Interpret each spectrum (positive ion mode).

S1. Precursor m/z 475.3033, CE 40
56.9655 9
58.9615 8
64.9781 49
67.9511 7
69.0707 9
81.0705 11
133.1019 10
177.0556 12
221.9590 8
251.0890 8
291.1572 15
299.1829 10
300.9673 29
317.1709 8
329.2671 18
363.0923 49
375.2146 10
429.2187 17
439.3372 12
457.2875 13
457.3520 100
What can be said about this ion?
Small ions: 133.1019 C10H13+, 81.0705 C6H9+, 69.0707 C5H9+. No confident formula. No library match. The spectrum may be mixed. RT = 357 s

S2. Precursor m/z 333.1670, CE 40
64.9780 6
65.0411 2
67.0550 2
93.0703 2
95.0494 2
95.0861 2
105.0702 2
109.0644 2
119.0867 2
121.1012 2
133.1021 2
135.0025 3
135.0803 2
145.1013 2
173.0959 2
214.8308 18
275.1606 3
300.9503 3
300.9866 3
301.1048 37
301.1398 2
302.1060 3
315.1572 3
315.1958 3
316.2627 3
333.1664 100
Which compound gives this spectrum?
The ion is C17H26NaO5+. This ion alone may not settle the call. The spectrum may be mixed. RT = 357 s

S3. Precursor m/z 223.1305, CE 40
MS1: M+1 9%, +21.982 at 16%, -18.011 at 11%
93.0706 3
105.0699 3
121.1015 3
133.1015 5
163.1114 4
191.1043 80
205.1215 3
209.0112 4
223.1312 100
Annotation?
Ion C11H20NaO3+, likely [M+Na]+ of C11H20O3; structure open. Confidence 0.87. RT = 357 s.
Annotated peaks: 93.0706: C7H9+ | 105.0699: C8H9+ | 121.1015: C9H13+ | 133.1015: C10H13+ loss of CH7NaO3 | 163.1114: C11H15O+ loss of H5NaO2 | 191.1043: C10H16NaO2+ loss of CH4O | 205.1215: C11H18NaO2+ loss of H2O | 223.1312: precursor

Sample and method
Organism: Triticum aestivum
Instrument: Thermo Q Exactive HF-X Orbitrap
Sample: method: positive polarity, C18; strain: Zhengmai 7698; material: grain; extract: 80% methanol; cultivar: ZM7698; sample source: wheat grains
Study: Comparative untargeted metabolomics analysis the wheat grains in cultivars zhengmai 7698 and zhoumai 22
